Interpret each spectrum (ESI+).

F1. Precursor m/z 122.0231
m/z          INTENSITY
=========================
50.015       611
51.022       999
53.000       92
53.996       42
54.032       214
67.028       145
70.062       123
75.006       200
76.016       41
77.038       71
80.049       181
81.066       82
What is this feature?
Ion C6H4NO2+, likely [M+H]+ of C6H3NO2; structure open. RT 34 s.
Assigned peaks: 51.022 C4H3+ (loss of C2HNO2); 53.996 C2NO+ (loss of C4H4O)
Structure candidates for C6H3NO2 [M+H]+, most likely first: 11% furan-2-carbonyl cyanide, N#CC(=O)c1ccco1; 9% 3,4-didehydropyridine-2-carboxylic acid, O=C(O)c1c#cccn1; 4% 3,7-dioxa-6-azatricyclo[4.3.0.02,4]nona-1,4,8-triene, c1cc2c3c(cn2o1)O3; 76% none of these

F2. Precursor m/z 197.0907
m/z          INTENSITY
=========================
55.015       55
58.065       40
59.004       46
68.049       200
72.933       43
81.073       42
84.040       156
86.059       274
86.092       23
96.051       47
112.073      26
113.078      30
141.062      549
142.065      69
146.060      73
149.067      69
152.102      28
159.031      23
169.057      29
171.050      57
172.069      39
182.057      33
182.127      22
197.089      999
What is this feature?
Neutral losses: C5H7NO3 to 68.049. Small ions: 86.059 C4H8NO+, 58.065 C3H8N+. No formula scored well. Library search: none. RT 40 s.

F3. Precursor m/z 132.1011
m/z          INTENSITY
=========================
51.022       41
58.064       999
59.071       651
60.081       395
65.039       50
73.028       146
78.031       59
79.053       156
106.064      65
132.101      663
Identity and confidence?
Ion C6H14NO2+, likely [M+H]+ of C6H13NO2; structure open. RT 39 s.
Assigned peaks: 51.022 C4H3+ (loss of C2H11NO2); 58.064 C3H8N+ (loss of C3H6O2); 60.081 C3H10N+ (loss of C3H4O2); 65.039 C5H5+ (loss of CH9NO2); 73.028 C3H5O2+ (loss of C3H9N); 79.053 C6H7+ (loss of 2 H2O + NH3); 132.101 C6H14NO2+ precursor
Structure candidates for C6H13NO2 [M+H]+, most likely first: 55% Beta-alanine betaine, C[N+](C)(C)CCC(=O)[O-]; 45% none of these

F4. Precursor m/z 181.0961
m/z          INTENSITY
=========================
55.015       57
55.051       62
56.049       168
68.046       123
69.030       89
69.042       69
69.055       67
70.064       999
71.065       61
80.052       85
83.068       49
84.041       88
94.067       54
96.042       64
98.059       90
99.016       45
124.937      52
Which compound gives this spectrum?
Best ion formula, uncertain: C9H13N2O2+. A better scan would help confirm this. RT 32 s.
Assigned peaks: 56.049 C3H6N+; 70.064 C4H8N+; 98.059 C5H8NO+ (loss of C4H5NO)

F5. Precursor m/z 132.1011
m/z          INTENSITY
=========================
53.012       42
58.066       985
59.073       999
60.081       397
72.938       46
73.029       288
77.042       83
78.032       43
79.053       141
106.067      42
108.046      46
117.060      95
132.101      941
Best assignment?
Ion C6H14NO2+, likely [M+H]+ of C6H13NO2; structure open. RT 38 s.
Assigned peaks: 58.066 C3H8N+ (loss of C3H6O2); 60.081 C3H10N+ (loss of C3H4O2); 73.029 C3H5O2+ (loss of C3H9N); 79.053 C6H7+ (loss of 2 H2O + NH3); 132.101 C6H14NO2+ precursor
Structure candidates for C6H13NO2 [M+H]+, most likely first: 55% Beta-alanine betaine, C[N+](C)(C)CCC(=O)[O-]; 45% none of these

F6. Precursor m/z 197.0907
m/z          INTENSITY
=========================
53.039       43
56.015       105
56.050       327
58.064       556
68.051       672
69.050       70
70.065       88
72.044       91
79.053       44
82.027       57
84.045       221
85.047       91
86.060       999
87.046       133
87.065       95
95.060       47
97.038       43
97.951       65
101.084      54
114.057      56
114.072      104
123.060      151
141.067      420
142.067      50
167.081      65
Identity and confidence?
Ion C9H13N2O3+, likely [M+H]+ of C9H12N2O3; structure open. RT 37 s.
Assigned peaks: 53.039 C4H5+; 56.050 C3H6N+; 58.064 C3H8N+; 68.051 C4H6N+; 70.065 C4H8N+; 72.044 C3H6NO+; 79.053 C6H7+; 82.027 C4H4NO+; 84.045 C4H6NO+; 86.060 C4H8NO+; 95.060 C5H7N2+; 97.038 C4H5N2O+; 141.067 C6H9N2O2+ (loss of C3H4O); 167.081 C8H11N2O2+ (loss of CH2O)
Structure candidates for C9H12N2O3 [M+H]+, most likely first: 4% C=CCN1C(=O)N2CCCC2(O)C1=O; 3% C=CCN1C(=O)C2CC(O)CN2C1=O (in silico); 3% C=CC1NC(=O)C2CC(O)CN2C1=O (in silico); 3% O=C1C2CC(O)CN2C(=O)N1C1CC1 (in silico); 87% none of these

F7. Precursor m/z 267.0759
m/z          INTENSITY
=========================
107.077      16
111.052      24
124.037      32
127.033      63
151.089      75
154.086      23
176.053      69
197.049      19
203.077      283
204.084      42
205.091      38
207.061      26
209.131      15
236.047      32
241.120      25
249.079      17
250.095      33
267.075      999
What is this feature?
Best ion formula, uncertain: C10H16N2NaO3S+. A better scan would help confirm this. RT 32 s.
Assigned peaks: 111.052 C3H8N2NaO+; 127.033 C5H7N2S+; 154.086 C8H12NO2+; 176.053 C10H10NS+ (loss of H6NNaO3); 203.077 C9H12N2NaO2+ (loss of CH4OS); 267.075 C10H16N2NaO3S+ precursor
Structure candidates for C10H16N2O3S [M+Na]+, most likely first: 26% Cyclo(L-Pro-OMet), C[S+]([O-])CCC1NC(=O)C2CCCN2C1=O; 74% none of these

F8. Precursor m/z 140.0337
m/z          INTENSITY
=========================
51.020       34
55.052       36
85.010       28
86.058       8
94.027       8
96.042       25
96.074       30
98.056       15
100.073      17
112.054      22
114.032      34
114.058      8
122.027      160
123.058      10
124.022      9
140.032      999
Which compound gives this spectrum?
The ion is C6H6NO3+. RT 32 s.

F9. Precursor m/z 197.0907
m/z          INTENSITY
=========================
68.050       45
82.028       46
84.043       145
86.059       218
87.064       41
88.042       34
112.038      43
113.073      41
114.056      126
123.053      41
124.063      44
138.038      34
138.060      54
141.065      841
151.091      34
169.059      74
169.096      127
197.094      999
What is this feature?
Neutral losses: CO to 169.096. Ranked ion formulas (unconfirmed): C9H13N2O3+, score 0.61. Top candidate: [M+H]+ of C9H12N2O3. Assuming C9H13N2O3+: main product ions: 169.096 C8H13N2O2+, 169.059 C7H9N2O3+, 141.065 C6H9N2O2+, 123.053 C6H7N2O+, 114.056 C5H8NO2+, 112.038 C5H6NO2+, 86.059 C4H8NO+, 84.043 C4H6NO+, 82.028 C4H4NO+, 68.050 C4H6N+. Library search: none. RT 38 s.

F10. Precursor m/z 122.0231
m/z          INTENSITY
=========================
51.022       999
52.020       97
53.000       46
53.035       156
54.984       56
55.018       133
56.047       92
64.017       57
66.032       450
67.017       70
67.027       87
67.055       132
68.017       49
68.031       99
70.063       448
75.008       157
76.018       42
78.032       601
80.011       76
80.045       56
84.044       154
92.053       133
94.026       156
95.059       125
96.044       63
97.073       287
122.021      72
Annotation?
Ion C6H4NO2+, likely [M+H]+ of C6H3NO2; structure open. RT 34 s.

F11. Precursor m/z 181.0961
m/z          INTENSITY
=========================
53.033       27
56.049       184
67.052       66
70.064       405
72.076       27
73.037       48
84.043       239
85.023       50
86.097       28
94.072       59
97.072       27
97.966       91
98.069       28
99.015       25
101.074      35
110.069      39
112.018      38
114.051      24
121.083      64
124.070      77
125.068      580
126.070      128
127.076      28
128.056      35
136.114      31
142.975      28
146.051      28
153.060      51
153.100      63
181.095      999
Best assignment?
Best ion formula, uncertain: C9H13N2O2+. RT 32 s.

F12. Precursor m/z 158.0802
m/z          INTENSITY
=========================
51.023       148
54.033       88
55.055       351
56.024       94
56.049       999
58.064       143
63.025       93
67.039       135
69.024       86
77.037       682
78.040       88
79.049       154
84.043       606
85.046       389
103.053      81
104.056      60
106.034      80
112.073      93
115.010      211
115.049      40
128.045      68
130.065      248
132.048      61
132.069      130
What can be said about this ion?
Ion C7H12NO3+, likely [M+H]+ of C7H11NO3; structure open. RT 41 s.
Assigned peaks: 51.023 C4H3+; 54.033 C3H4N+; 55.055 C4H7+; 56.049 C3H6N+; 58.064 C3H8N+; 77.037 C6H5+ (loss of CH7NO3); 84.043 C4H6NO+ (loss of C3H6O2)

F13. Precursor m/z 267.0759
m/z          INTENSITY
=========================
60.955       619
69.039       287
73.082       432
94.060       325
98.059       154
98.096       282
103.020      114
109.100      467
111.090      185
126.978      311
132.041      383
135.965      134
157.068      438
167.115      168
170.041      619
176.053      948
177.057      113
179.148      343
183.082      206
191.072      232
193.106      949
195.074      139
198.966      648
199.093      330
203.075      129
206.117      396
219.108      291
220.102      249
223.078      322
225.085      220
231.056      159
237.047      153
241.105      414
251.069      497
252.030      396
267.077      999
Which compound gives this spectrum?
Best ion formula, uncertain: C10H16N2NaO3S+. A better scan would help confirm this. RT 32 s.
Assigned peaks: 98.096 C6H12N+; 103.020 C4H7OS+; 111.090 C4H12N2Na+; 132.041 C6H7NNaO+; 157.068 C8H13OS+; 167.115 C7H16N2NaO+ (loss of C3O2S); 176.053 C10H10NS+ (loss of H6NNaO3); 191.072 C8H15O3S+ (loss of C2HN2Na); 203.075 C9H15O3S+ (loss of CHN2Na); 219.108 C10H16N2NaO2+ (loss of OS); 267.077 C10H16N2NaO3S+ precursor
Structure candidates for C10H16N2O3S [M+Na]+, most likely first: 26% Cyclo(L-Pro-OMet), C[S+]([O-])CCC1NC(=O)C2CCCN2C1=O; 74% none of these

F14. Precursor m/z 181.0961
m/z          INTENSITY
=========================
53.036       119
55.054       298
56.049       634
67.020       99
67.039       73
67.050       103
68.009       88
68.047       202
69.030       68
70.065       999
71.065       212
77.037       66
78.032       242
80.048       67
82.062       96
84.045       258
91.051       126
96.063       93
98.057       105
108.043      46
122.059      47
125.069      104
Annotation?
Best ion formula, uncertain: C9H13N2O2+. A better scan would help confirm this. RT 33 s.
Assigned peaks: 55.054 C4H7+; 56.049 C3H6N+; 70.065 C4H8N+; 77.037 C6H5+; 80.048 C5H6N+; 84.045 C4H6NO+ (loss of C5H7NO); 91.051 C2H7N2O2+ (loss of C7H6); 108.043 C6H6NO+ (loss of C3H7NO); 122.059 C7H8NO+ (loss of C2H5NO); 125.069 C6H9N2O+ (loss of C3H4O)

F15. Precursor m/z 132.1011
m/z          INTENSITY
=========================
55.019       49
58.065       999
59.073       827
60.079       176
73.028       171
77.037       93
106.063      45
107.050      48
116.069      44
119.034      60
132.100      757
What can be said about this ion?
Ion C6H14NO2+, likely [M+H]+ of C6H13NO2; structure open. RT 35 s.
Assigned peaks: 55.019 C3H3O+ (loss of C3H11NO); 58.065 C3H8N+ (loss of C3H6O2); 60.079 C3H10N+ (loss of C3H4O2); 73.028 C3H5O2+ (loss of C3H9N); 116.069 C5H10NO2+ (loss of CH4); 132.100 C6H14NO2+ precursor
Structure candidates for C6H13NO2 [M+H]+, most likely first: 55% Beta-alanine betaine, C[N+](C)(C)CCC(=O)[O-]; 45% none of these

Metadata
Species: Antarctic bacteria
Acquired on: Agilent QTOF
Sample: medium: YEME; treatment: sodium nitroprusside (SNP)
Study: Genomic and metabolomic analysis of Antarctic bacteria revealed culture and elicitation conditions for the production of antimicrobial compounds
Keywords: Metabolome, Antarctic, Bacteria
